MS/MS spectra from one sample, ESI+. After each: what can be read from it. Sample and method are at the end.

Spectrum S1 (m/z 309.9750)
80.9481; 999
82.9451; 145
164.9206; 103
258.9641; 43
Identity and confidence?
Likely inorganic or metal-containing ion. Retention 0.6 min.

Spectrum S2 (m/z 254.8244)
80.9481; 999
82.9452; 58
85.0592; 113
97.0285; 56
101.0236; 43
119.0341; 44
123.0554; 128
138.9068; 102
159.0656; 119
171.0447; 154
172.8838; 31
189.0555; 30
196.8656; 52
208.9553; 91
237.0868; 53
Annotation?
Likely inorganic or metal-containing ion. Retention 0.7 min.

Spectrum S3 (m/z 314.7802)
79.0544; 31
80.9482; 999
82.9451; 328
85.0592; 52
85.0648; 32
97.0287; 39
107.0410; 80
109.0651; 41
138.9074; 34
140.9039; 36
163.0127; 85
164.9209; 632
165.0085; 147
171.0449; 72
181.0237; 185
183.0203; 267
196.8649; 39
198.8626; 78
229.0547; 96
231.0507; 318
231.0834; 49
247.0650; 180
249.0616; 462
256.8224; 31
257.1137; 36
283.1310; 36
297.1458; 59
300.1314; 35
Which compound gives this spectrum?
Likely inorganic or metal-containing ion. This scan alone may not settle the call. Retention 0.7 min.

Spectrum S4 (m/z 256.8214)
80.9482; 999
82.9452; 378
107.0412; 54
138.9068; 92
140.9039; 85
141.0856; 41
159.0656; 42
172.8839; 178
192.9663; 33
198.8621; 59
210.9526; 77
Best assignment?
Likely inorganic or metal-containing ion. Retention 0.7 min.

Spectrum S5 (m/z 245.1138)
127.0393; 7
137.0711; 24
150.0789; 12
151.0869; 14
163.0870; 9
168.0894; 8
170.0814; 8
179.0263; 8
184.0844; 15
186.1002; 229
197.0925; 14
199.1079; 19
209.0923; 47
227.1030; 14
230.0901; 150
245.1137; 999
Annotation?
Likely Palythine, COC1=C(NCC(=O)O)CC(O)(CO)CC1=N (C10H16N2O5, [M+H]+). Retention 0.7 min.
Fragment ions: 137.0711 C7H9N2O+; 151.0869 C8H11N2O+ loss of C2H6O4; 197.0925 C9H13N2O3+ loss of CH4O2; 199.1079 C9H15N2O3+ loss of CH2O2; 209.0923 C10H13N2O3+ loss of 2 H2O; 227.1030 C10H15N2O4+ loss of H2O; 230.0901 C9H14N2O5+•; 245.1137 C10H17N2O5+ precursor
Structure candidates for C10H16N2O5 [M+H]+, most likely first: Palythine, COC1=C(NCC(=O)O)CC(O)(CO)CC1=N 79%; none of these 21%

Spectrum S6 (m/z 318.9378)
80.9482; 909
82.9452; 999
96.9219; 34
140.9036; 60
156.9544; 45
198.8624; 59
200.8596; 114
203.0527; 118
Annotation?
Likely inorganic or metal-containing ion. Retention 0.6 min.

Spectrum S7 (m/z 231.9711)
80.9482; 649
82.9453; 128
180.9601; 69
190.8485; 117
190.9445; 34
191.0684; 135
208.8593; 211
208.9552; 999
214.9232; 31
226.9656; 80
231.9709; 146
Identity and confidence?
Likely inorganic or metal-containing ion. Retention 0.6 min.

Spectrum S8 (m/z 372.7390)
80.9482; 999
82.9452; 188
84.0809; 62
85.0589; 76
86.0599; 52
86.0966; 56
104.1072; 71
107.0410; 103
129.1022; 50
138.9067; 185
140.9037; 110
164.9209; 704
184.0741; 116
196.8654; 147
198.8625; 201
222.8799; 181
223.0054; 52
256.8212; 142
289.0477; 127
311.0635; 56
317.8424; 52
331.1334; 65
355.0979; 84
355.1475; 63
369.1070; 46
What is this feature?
Likely inorganic or metal-containing ion. Retention 0.7 min.

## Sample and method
Source given for the study: environmental samples
Instrument: Q Exactive
Preparation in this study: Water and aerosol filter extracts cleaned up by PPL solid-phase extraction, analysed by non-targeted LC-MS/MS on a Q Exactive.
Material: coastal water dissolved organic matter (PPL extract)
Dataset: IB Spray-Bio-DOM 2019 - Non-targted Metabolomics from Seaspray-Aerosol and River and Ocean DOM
